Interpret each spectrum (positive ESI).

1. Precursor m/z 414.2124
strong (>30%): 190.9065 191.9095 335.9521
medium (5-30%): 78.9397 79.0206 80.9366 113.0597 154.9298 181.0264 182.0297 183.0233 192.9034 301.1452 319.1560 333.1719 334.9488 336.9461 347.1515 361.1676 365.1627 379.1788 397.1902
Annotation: Likely formula C20H28O8 ([M+NH4]+, ion C20H32NO8+). Some main peaks are unassigned, so the spectrum may be mixed. RT 384 s.

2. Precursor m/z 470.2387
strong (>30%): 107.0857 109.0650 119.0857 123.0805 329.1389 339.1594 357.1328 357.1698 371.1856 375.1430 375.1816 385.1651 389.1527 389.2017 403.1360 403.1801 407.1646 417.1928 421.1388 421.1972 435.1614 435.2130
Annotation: Likely formula C23H32O9 ([M+NH4]+, ion C23H36NO9+). Confidence 0.94. RT 410 s.
Peaks: 107.0857 C8H11+ | 109.0650 C7H9O+ | 119.0857 C9H11+ | 123.0805 C8H11O+ | 339.1594 C21H23O4+ | 357.1328 C20H21O6+ | 357.1698 C21H25O5+ | 371.1856 C22H27O5+ | 375.1816 C21H27O6+ | 385.1651 C22H25O6+

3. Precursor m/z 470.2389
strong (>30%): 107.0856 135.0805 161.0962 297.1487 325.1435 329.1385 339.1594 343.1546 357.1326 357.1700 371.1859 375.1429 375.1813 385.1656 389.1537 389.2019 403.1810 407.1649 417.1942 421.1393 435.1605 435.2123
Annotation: Likely formula C23H32O9 ([M+NH4]+, ion C23H36NO9+). RT 399 s.

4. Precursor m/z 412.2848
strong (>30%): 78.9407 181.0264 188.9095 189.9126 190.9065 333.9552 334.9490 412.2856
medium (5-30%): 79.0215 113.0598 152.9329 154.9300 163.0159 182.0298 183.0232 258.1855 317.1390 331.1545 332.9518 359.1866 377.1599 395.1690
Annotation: Ion formula C26H38NO3+; adduct and structure open. This scan alone may not settle the call. Some main peaks are unassigned, so the spectrum may be mixed. RT 386 s.

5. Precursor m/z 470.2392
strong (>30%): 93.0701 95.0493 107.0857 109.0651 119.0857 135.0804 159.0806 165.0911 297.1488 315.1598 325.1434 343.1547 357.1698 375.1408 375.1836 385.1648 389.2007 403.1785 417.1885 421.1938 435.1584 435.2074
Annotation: Ion formula C23H36NO9+; adduct and structure open. Confidence 1.00. RT 430 s.
Peaks: 93.0701 C7H9+ | 95.0493 C6H7O+ | 107.0857 C8H11+ | 109.0651 C7H9O+ | 119.0857 C9H11+ | 135.0804 C9H11O+ | 159.0806 C11H11O+ | 165.0911 C10H13O2+ | 325.1434 C20H21O4+ | 343.1547 C20H23O5+ | 357.1698 C21H25O5+ | 385.1648 C22H25O6+

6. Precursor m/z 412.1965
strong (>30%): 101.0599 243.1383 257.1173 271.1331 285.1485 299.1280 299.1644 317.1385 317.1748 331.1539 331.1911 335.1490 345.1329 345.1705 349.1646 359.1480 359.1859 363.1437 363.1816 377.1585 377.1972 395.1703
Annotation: Likely formula C20H26O8 ([M+NH4]+, ion C20H30NO8+). Confidence 0.99. RT 429 s.
Peaks: 101.0599 C5H9O2+ | 243.1383 C16H19O2+ | 271.1331 C17H19O3+ | 285.1485 C18H21O3+ | 299.1280 C18H19O4+ | 299.1644 C19H23O3+ | 317.1385 C18H21O5+ | 317.1748 C19H25O4+ | 331.1539 C19H23O5+ | 335.1490 C18H23O6+ | 345.1329 C19H21O6+ | 349.1646 C19H25O6+ | 363.1437 C19H23O7+ | 395.1703 C20H27O8+

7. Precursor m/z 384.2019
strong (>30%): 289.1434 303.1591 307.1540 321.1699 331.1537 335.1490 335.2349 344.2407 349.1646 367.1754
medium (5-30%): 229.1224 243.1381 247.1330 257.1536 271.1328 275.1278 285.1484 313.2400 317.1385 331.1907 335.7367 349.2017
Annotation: Likely formula C19H26O7 ([M+NH4]+, ion C19H30NO7+). Confidence 0.89. RT 414 s.
Peaks: 243.1381 C16H19O2+ | 247.1330 C15H19O3+ | 257.1536 C17H21O2+ | 271.1328 C17H19O3+ | 275.1278 C16H19O4+ | 285.1484 C18H21O3+ | 289.1434 C17H21O4+ | 303.1591 C18H23O4+ | 307.1540 C17H23O5+ | 317.1385 C18H21O5+ | 321.1699 C18H25O5+ | 331.1537 C19H23O5+ | 335.1490 C18H23O6+ | 349.1646 C19H25O6+ | 367.1754 C19H27O7+

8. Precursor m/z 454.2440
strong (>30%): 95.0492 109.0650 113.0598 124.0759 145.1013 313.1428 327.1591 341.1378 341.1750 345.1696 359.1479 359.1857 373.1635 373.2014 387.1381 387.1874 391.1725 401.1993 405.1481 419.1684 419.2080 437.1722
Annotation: Ion formula C23H36NO8+; adduct and structure open. Confidence 1.00. RT 420 s.
Peaks: 95.0492 C6H7O+ | 109.0650 C7H9O+ | 113.0598 C6H9O2+ | 145.1013 C11H13+ | 327.1591 C20H23O4+ | 341.1378 C20H21O5+ | 341.1750 C21H25O4+ | 345.1696 C20H25O5+ | 359.1857 C21H27O5+ | 373.2014 C22H29O5+ | 419.2080 C23H31O7+

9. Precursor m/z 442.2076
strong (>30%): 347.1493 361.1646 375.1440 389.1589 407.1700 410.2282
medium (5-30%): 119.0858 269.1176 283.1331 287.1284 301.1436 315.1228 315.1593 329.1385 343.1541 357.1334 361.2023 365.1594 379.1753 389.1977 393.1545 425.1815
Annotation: Likely formula C21H28O9 ([M+NH4]+, ion C21H32NO9+). Confidence 0.96. RT 383 s.
Peaks: 119.0858 C9H11+ | 283.1331 C18H19O3+ | 301.1436 C18H21O4+ | 315.1228 C18H19O5+ | 315.1593 C19H23O4+ | 329.1385 C19H21O5+ | 343.1541 C20H23O5+ | 347.1493 C19H23O6+ | 357.1334 C20H21O6+ | 361.1646 C20H25O6+ | 365.1594 C19H25O7+ | 375.1440 C20H23O7+ | 379.1753 C20H27O7+ | 389.1589 C21H25O7+ | 393.1545 C20H25O8+ | 407.1700 C21H27O8+ | 425.1815 C21H29O9+

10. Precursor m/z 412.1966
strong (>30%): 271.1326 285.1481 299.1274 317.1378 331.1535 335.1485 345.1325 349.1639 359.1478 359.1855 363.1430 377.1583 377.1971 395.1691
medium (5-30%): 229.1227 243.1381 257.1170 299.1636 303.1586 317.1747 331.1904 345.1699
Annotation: Likely formula C20H26O8 ([M+NH4]+, ion C20H30NO8+). Confidence 0.96. RT 403 s.
Peaks: 229.1227 C15H17O2+ | 243.1381 C16H19O2+ | 271.1326 C17H19O3+ | 285.1481 C18H21O3+ | 299.1274 C18H19O4+ | 299.1636 C19H23O3+ | 303.1586 C18H23O4+ | 317.1378 C18H21O5+ | 317.1747 C19H25O4+ | 331.1535 C19H23O5+ | 335.1485 C18H23O6+

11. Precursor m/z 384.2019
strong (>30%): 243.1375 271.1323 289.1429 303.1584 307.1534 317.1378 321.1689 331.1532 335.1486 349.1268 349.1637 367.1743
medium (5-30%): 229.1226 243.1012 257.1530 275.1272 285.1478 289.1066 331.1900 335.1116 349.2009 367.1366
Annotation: Likely formula C19H26O7 ([M+NH4]+, ion C19H30NO7+). Confidence 0.99. RT 394 s.
Peaks: 243.1375 C16H19O2+ | 257.1530 C17H21O2+ | 271.1323 C17H19O3+ | 275.1272 C16H19O4+ | 289.1066 C16H17O5+ | 289.1429 C17H21O4+ | 307.1534 C17H23O5+ | 317.1378 C18H21O5+ | 335.1486 C18H23O6+

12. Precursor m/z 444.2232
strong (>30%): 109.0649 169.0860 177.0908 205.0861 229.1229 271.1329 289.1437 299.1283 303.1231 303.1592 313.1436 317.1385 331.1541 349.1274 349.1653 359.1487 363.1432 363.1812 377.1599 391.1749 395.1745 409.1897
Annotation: Likely formula C21H30O9 ([M+NH4]+, ion C21H34NO9+). Confidence 0.92. RT 407 s.
Peaks: 109.0649 C7H9O+ | 169.0860 C9H13O3+ | 177.0908 C11H13O2+ | 205.0861 C12H13O3+ | 229.1229 C15H17O2+ | 299.1283 C18H19O4+ | 303.1592 C18H23O4+ | 313.1436 C19H21O4+ | 317.1385 C18H21O5+ | 331.1541 C19H23O5+ | 349.1653 C19H25O6+ | 359.1487 C20H23O6+ | 363.1432 C19H23O7+ | 363.1812 C20H27O6+ | 377.1599 C20H25O7+ | 391.1749 C21H27O7+

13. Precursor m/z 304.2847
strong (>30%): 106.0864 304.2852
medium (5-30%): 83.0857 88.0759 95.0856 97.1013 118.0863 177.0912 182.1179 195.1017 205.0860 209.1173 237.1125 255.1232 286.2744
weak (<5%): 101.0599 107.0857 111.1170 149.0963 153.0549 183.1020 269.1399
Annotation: Likely formula C17H37NO3 ([M+H]+, ion C17H38NO3+). This scan alone may not settle the call. Confidence 0.79. RT 425 s.
Peaks: 83.0857 C6H11+ | 88.0759 C4H10NO+ | 95.0856 C7H11+ | 97.1013 C7H13+ | 101.0599 C5H9O2+ | 106.0864 C4H12NO2+ | 107.0857 C8H11+ | 111.1170 C8H15+ | 118.0863 C5H12NO2+ | 286.2744 C17H36NO2+ | 304.2852 C17H38NO3+ precursor

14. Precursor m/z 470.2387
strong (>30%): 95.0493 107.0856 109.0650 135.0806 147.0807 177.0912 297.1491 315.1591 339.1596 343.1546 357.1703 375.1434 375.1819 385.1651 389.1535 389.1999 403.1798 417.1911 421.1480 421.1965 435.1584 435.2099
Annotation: Likely formula C23H32O9 ([M+NH4]+, ion C23H36NO9+). Confidence 0.91. RT 416 s.
Peaks: 95.0493 C6H7O+ | 107.0856 C8H11+ | 109.0650 C7H9O+ | 135.0806 C9H11O+ | 147.0807 C10H11O+ | 177.0912 C11H13O2+ | 339.1596 C21H23O4+ | 343.1546 C20H23O5+ | 357.1703 C21H25O5+ | 375.1434 C20H23O7+ | 385.1651 C22H25O6+ | 417.1911 C23H29O7+

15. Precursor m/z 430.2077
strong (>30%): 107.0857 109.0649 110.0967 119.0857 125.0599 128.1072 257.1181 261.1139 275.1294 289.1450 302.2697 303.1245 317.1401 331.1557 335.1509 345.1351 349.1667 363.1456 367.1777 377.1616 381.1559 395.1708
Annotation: Ion formula C20H32NO9+; adduct and structure open. RT 385 s.

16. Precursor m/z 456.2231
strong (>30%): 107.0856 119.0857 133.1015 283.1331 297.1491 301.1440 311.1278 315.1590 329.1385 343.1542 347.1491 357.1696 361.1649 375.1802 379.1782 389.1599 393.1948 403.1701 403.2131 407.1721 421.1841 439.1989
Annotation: Likely formula C22H30O9 ([M+NH4]+, ion C22H34NO9+). Confidence 0.95. RT 416 s.
Peaks: 107.0856 C8H11+ | 119.0857 C9H11+ | 133.1015 C10H13+ | 297.1491 C19H21O3+ | 311.1278 C19H19O4+ | 315.1590 C19H23O4+ | 329.1385 C19H21O5+ | 343.1542 C20H23O5+ | 347.1491 C19H23O6+ | 357.1696 C21H25O5+ | 361.1649 C20H25O6+ | 375.1802 C21H27O6+ | 389.1599 C21H25O7+

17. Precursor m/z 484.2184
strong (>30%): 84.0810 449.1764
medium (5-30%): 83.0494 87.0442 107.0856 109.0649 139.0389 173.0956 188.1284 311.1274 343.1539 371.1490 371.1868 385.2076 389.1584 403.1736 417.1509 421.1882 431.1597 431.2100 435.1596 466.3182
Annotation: Tentative composition C23H34NO10+. Confidence 0.54. RT 383 s.
Peaks: 83.0494 C5H7O+ | 87.0442 C4H7O2+ | 107.0856 C8H11+ | 109.0649 C7H9O+ | 139.0389 C7H7O3+ | 173.0956 C12H13O+ | 188.1284 C9H18NO3+ | 343.1539 C20H23O5+ | 371.1490 C21H23O6+ | 371.1868 C22H27O5+

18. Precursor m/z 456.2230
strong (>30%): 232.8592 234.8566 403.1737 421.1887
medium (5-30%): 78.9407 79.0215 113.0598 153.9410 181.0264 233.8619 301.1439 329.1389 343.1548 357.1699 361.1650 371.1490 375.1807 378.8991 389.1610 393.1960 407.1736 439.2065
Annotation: Ion formula C22H34NO9+; adduct and structure open. This scan alone may not settle the call. RT 390 s.

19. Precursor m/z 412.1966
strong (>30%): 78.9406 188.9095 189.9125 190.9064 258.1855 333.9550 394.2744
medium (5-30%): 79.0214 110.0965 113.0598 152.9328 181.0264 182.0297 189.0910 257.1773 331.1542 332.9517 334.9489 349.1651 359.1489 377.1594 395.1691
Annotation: Ion formula C20H30NO8+; adduct and structure open. Some main peaks are unassigned, so the spectrum may be mixed. RT 384 s.

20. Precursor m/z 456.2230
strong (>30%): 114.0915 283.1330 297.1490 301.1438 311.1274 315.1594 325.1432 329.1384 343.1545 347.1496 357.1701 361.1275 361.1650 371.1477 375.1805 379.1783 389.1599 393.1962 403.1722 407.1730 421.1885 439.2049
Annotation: Ion formula C22H34NO9+; adduct and structure open. Confidence 1.00. RT 402 s.
Peaks: 297.1490 C19H21O3+ | 311.1274 C19H19O4+ | 315.1594 C19H23O4+ | 325.1432 C20H21O4+ | 329.1384 C19H21O5+ | 343.1545 C20H23O5+ | 347.1496 C19H23O6+ | 357.1701 C21H25O5+ | 361.1650 C20H25O6+ | 375.1805 C21H27O6+ | 389.1599 C21H25O7+

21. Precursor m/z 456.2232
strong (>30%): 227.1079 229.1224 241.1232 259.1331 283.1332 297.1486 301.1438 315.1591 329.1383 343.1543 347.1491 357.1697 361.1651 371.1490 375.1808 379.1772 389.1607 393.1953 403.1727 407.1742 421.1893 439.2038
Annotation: Likely formula C22H30O9 ([M+NH4]+, ion C22H34NO9+). Confidence 0.94. RT 396 s.
Peaks: 227.1079 C15H15O2+ | 229.1224 C15H17O2+ | 241.1232 C16H17O2+ | 259.1331 C16H19O3+ | 297.1486 C19H21O3+ | 315.1591 C19H23O4+ | 329.1383 C19H21O5+ | 343.1543 C20H23O5+ | 347.1491 C19H23O6+ | 357.1697 C21H25O5+ | 361.1651 C20H25O6+ | 371.1490 C21H23O6+ | 375.1808 C21H27O6+ | 389.1607 C21H25O7+

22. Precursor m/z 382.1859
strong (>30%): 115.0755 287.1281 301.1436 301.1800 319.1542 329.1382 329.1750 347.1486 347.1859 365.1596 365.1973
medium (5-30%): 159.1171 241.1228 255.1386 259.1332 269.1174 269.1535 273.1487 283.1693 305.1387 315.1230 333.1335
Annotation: Likely formula C19H24O7 ([M+NH4]+, ion C19H28NO7+). Confidence 0.95. RT 383 s.
Peaks: 115.0755 C6H11O2+ | 159.1171 C12H15+ | 241.1228 C16H17O2+ | 255.1386 C17H19O2+ | 259.1332 C16H19O3+ | 269.1174 C17H17O3+ | 269.1535 C18H21O2+ | 273.1487 C17H21O3+ | 287.1281 C17H19O4+ | 301.1436 C18H21O4+ | 305.1387 C17H21O5+ | 315.1230 C18H19O5+ | 319.1542 C18H23O5+ | 329.1382 C19H21O5+ | 333.1335 C18H21O6+ | 347.1486 C19H23O6+ | 365.1596 C19H25O7+

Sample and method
Source given for the study: Ocean Environmental Samples
Mass spectrometer: Q Exactive
Method: Q Exactive LC-MS
Title: 220420 PlumesBlooms EnvMetabOrbi
Tags: Ocean
MassIVE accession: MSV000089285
